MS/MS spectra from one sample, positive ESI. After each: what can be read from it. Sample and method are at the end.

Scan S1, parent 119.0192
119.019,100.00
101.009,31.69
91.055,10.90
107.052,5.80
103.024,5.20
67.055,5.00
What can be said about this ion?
Mass differences fit H2O to 101.009. No formula scored well. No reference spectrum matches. CE 27.5.

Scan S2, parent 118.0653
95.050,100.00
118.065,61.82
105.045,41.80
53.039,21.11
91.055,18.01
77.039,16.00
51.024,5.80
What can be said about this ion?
Ion formula probably C8H8N+. Some main peaks are unassigned, so the spectrum may be mixed. CE 27.5.

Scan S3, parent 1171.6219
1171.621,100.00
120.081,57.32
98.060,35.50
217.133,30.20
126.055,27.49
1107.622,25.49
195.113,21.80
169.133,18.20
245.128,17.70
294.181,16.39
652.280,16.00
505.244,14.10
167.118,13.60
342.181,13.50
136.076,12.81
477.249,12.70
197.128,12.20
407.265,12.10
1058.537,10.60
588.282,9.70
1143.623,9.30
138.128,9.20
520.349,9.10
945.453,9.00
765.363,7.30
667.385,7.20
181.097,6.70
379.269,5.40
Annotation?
Fragments with one fitting formula: 169.133 C9H17N2O+, 167.118 C9H15N2O+, 138.128 C9H16N+, 136.076 C8H10NO+, 126.055 C6H8NO2+, 120.081 C8H10N+, 98.060 C5H8NO+. No formula scored well. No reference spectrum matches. CE 27.5.

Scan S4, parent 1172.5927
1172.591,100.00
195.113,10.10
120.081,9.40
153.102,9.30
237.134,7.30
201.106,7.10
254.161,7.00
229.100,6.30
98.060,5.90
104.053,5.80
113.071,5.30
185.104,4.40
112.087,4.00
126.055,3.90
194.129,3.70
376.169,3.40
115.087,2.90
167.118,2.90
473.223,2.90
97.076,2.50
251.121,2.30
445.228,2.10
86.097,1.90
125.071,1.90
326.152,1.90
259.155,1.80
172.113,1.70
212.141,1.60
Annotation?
Fragments with one fitting formula: 153.102 C8H13N2O+, 126.055 C6H8NO2+, 125.071 C6H9N2O+, 120.081 C8H10N+, 115.087 C5H11N2O+, 113.071 C5H9N2O+, 112.087 C5H10N3+, 98.060 C5H8NO+, 97.076 C5H9N2+, 86.097 C5H12N+. No formula scored well. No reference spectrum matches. CE 27.5.

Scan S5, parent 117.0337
89.039,100.00 C7H5+ loss of CO
63.024,19.20 C5H3+ loss of C3H2O
What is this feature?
Ion formula probably C8H5O+. Confidence 0.86. CE 27.5.

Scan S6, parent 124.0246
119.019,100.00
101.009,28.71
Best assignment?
Probably not a sample metabolite as such: magnesium adduct ion, MgC4H6NO2+. Confidence 0.91. CE 27.5.

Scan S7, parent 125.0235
97.029,100.00 C5H5O2+ loss of CO
125.024,16.39 C6H5O3+ precursor
79.019,15.50 C5H3O+ loss of CH2O2
107.013,14.20
55.019,11.30 C3H3O+ loss of C3H2O2
51.024,10.40 C4H3+ loss of C2H2O3
120.020,8.50
83.050,7.00
108.044,4.40
What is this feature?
Ion C6H5O3+, likely [M+H]+ of C6H4O3; structure open. Confidence 0.80. CE 27.5.
Candidates for C6H4O3 [M+H]+, with the chance of each: O=C1C=CC(O)=CC1=O (in silico): 0.17 | 2-methylidenepyran-3,4-dione, C=C1OC=CC(=O)C1=O: 0.05 | something else: 0.78

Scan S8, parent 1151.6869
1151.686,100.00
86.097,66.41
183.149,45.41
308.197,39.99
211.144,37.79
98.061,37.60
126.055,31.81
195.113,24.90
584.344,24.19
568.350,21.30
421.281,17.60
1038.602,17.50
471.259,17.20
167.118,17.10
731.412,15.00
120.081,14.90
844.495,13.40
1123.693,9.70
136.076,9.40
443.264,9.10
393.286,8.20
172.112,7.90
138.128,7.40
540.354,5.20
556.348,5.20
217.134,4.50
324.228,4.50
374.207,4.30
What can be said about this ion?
Mass differences fit CO to 1123.693. Fragments with one fitting formula: 172.112 C12H14N+, 167.118 C9H15N2O+, 138.128 C9H16N+, 136.076 C8H10NO+, 126.055 C6H8NO2+, 120.081 C8H10N+, 98.061 C5H8NO+, 86.097 C5H12N+. No formula scored well. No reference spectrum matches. CE 27.5.

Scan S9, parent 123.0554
123.055,100.00 C6H7N2O+ precursor
119.019,46.61
80.050,44.60 C5H6N+ loss of HNCO
106.029,18.80 C6H4NO+ loss of NH3
96.045,18.20 C5H6NO+ loss of HCN
78.034,10.30 C5H4N+ loss of CH3NO
101.009,8.10
100.025,7.20
118.035,4.60
81.071,2.60
67.055,1.90 C5H7+ loss of CN2O
112.040,1.90
What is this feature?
Likely Nicotinamide, NC(=O)c1cccnc1 (C6H6N2O, [M+H]+). Class: Pyridines and derivatives. Confidence 0.87. CE 27.5.
Candidates for C6H6N2O [M+H]+, with the chance of each: Nicotinamide, NC(=O)c1cccnc1: 0.87 | 4H-pyridine-4-carboxamide, NC(=O)C1C=C=NC=C1: 0.05 | something else: 0.08

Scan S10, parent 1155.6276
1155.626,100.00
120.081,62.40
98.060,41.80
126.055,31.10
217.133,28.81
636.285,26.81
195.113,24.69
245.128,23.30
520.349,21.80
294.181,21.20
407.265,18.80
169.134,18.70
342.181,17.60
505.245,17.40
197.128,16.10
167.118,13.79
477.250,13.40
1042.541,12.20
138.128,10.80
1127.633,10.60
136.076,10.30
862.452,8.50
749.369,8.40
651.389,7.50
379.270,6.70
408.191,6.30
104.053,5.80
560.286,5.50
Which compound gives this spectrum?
Mass differences fit CO to 1127.633. Fragments with one fitting formula: 169.134 C9H17N2O+, 167.118 C9H15N2O+, 138.128 C9H16N+, 136.076 C8H10NO+, 126.055 C6H8NO2+, 120.081 C8H10N+, 98.060 C5H8NO+. No formula scored well. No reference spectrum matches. CE 27.5.

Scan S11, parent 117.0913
71.050,100.00 C4H7O+ loss of C2H6O
89.039,44.70
99.081,23.40 C6H11O+ loss of H2O
63.024,7.20
81.071,5.00 C6H9+ loss of 2 H2O
95.050,4.80
Which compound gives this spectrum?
Ion formula probably C6H13O2+. Confidence 0.85. CE 27.5.

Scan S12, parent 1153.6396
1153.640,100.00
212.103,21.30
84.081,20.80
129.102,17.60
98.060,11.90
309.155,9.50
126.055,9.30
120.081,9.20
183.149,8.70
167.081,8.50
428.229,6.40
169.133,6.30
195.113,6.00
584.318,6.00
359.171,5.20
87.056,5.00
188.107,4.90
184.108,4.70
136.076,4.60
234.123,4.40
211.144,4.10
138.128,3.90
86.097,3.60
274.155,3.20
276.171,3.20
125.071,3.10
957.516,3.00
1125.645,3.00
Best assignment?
Mass differences fit CO to 1125.645. Fragments with one fitting formula: 169.133 C9H17N2O+, 167.081 C8H11N2O2+, 138.128 C9H16N+, 136.076 C8H10NO+, 129.102 C6H13N2O+, 126.055 C6H8NO2+, 125.071 C6H9N2O+, 120.081 C8H10N+, 98.060 C5H8NO+, 87.056 C3H7N2O+, 86.097 C5H12N+, 84.081 C5H10N+. No formula scored well. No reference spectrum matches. CE 27.5.

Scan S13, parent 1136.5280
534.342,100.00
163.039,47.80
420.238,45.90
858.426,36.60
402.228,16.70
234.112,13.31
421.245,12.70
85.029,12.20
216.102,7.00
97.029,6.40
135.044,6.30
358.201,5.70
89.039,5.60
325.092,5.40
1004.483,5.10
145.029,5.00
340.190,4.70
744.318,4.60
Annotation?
Fragments with one fitting formula: 97.029 C5H5O2+, 89.039 C7H5+, 85.029 C4H5O2+. No formula scored well. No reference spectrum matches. CE 27.5.

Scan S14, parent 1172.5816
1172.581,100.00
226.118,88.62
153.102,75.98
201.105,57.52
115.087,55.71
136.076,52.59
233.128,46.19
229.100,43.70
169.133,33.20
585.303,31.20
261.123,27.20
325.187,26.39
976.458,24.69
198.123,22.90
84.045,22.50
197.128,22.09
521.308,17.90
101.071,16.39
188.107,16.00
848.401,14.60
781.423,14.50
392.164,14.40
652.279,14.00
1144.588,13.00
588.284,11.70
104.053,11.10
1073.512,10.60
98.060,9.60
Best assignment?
Mass differences fit CO to 1144.588. Fragments with one fitting formula: 169.133 C9H17N2O+, 153.102 C8H13N2O+, 136.076 C8H10NO+, 115.087 C5H11N2O+, 101.071 C4H9N2O+, 98.060 C5H8NO+, 84.045 C4H6NO+. No formula scored well. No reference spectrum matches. CE 27.5.

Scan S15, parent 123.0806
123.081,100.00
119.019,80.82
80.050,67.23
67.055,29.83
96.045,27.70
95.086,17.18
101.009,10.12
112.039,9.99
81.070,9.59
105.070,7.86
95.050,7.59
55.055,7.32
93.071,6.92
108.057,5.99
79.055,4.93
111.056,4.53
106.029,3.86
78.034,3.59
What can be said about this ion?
Ion C8H11O+, likely [M+H]+ of C8H10O; structure open. CE 27.5.

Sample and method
Organism listed for the study: Leonurus japonicus
MS platform: Q Exactive
Study: Reference metabolome of Leonurus japonicus, several tissues, redundant spectra removed
